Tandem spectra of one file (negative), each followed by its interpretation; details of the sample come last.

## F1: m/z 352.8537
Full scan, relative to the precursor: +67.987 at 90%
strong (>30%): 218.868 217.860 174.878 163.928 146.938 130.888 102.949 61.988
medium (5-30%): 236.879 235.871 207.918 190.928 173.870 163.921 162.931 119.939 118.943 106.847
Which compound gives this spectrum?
Reads as inorganic or metal-containing ion. (p = 0.80). RT 0.1 min. Energy setting: 35.

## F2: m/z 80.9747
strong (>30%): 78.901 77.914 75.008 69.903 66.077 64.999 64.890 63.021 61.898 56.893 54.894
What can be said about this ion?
Reads as inorganic or metal-containing ion. (p = 0.65). RT 0.5 min. Energy setting: 35.

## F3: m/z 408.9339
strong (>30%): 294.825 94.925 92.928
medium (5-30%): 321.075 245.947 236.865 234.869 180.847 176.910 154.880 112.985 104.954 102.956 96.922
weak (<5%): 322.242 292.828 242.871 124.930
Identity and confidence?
Reads as inorganic or metal-containing ion. (p = 0.80). RT 0.6 min. Energy setting: 35.

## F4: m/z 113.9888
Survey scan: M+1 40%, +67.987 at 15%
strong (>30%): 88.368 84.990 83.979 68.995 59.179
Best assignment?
The ion is C2F3O2-. What was isolated is the M+1 isotope of that ion. RT 0.6 min. Energy setting: 35.

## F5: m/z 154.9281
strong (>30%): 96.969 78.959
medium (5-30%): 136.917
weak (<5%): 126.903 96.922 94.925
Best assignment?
Reads as inorganic or metal-containing ion. (p = 0.80). RT 0.8 min. Energy setting: 35.

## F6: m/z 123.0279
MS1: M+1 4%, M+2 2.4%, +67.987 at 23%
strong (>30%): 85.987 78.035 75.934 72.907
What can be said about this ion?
Ion formula probably C6H4NO2-. What was isolated is the M+1 isotope of that ion. RT 1.4 min. Energy setting: 35.

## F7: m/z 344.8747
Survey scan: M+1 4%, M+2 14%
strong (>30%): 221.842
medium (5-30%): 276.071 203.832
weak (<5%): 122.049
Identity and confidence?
Reads as inorganic or metal-containing ion. (p = 0.65). RT 1.5 min. Energy setting: 35.

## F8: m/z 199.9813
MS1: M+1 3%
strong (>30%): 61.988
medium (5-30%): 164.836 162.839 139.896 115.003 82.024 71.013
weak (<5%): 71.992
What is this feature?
No annotation. RT 1.9 min. Energy setting: 35.

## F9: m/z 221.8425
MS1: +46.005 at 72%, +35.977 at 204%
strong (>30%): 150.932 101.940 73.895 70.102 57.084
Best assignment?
Reads as inorganic or metal-containing ion. (p = 0.65). RT 2.1 min. Energy setting: 35.

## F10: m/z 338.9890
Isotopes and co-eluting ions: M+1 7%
strong (>30%): 96.969 [H2O4P-] 78.959 [O3P-]
medium (5-30%): 338.989 [C6H13O12P2- precursor] 318.802 243.881 241.011 [C6H10O8P- (H3PO4 lost)] 221.842 176.936 158.925 150.004 149.998 149.984 149.978 127.870 116.063
What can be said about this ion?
C6H13O12P2-; most likely C6H14O12P2 as [M-H]-. No structure assigned. Likely class: Organooxygen compounds. This scan alone may not settle the call. (p = 0.93). RT 2.2 min. Energy setting: 35.
Structure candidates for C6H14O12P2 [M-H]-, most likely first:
  1,6-di-O-phosphono-fructose, O=C(COP(=O)(O)O)C(O)C(O)C(O)COP(=O)(O)O (0.30)
  Fosfructose, O=P(O)(O)OCC1OC(O)(COP(=O)(O)O)C(O)C1O (0.10)
  Glucose-1,6-diphosphate, O=P(O)(O)OCC1OC(OP(=O)(O)O)C(O)C(O)C1O (0.08)
  Fructose 2,6-bisphosphate, O=P(O)(O)OCC1OC(CO)(OP(=O)(O)O)C(O)C1O (0.07)
  O=C(C(CO)OP(=O)(O)O)C(O)C(O)COP(=O)(O)O (0.06)
  none of these (0.39)

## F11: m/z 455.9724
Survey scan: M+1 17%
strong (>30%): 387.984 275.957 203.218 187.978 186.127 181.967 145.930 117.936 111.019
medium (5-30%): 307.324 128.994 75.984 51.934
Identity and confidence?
Reads as inorganic or metal-containing ion. (p = 0.65). RT 2.5 min. Energy setting: 35.

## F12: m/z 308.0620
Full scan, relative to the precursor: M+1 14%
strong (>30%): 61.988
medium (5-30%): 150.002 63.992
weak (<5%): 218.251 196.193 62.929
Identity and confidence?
Candidate ion formulas, none certain: C10H14NO10- (score 0.48, explains 42%). RT 2.5 min. Energy setting: 35.

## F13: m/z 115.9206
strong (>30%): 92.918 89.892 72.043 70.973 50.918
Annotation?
Reads as inorganic or metal-containing ion. (p = 0.65). RT 2.6 min. Energy setting: 35.

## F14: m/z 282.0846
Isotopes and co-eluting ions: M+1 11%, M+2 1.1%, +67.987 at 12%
strong (>30%): 282.084 [C10H12N5O5- precursor] 150.042 [C5H4N5O-] 133.015
medium (5-30%): 107.036 [C4H3N4-]
weak (<5%): 108.020 61.988
Annotation?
[M-H]- of C10H13N5O5; a weak lead is Guanosine, Nc1nc2c(ncn2C2OC(CO)C(O)C2O)c(=O)[nH]1 or something close to it. (p = 0.55). RT 3.5 min. Energy setting: 35.
Structure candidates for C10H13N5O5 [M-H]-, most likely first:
  Guanosine, Nc1nc2c(ncn2C2OC(CO)C(O)C2O)c(=O)[nH]1 (0.42)
  none of these (0.58)

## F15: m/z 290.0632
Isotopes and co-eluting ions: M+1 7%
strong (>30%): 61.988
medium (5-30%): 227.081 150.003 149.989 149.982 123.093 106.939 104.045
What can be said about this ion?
Candidate ion formulas, none certain: C9H12N3O8- (score 0.49, explains 23%). RT 3.7 min. Energy setting: 35.

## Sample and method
Organism or sample type: Vibrio cholerae
MS platform: Thermo Fusion Orbitrap
Study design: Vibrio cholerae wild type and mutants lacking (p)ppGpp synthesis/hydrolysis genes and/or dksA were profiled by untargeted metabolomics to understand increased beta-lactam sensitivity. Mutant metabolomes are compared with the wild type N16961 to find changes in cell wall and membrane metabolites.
Method: rp neg
Strain: N16961 background
Material: bacterial cells
Sample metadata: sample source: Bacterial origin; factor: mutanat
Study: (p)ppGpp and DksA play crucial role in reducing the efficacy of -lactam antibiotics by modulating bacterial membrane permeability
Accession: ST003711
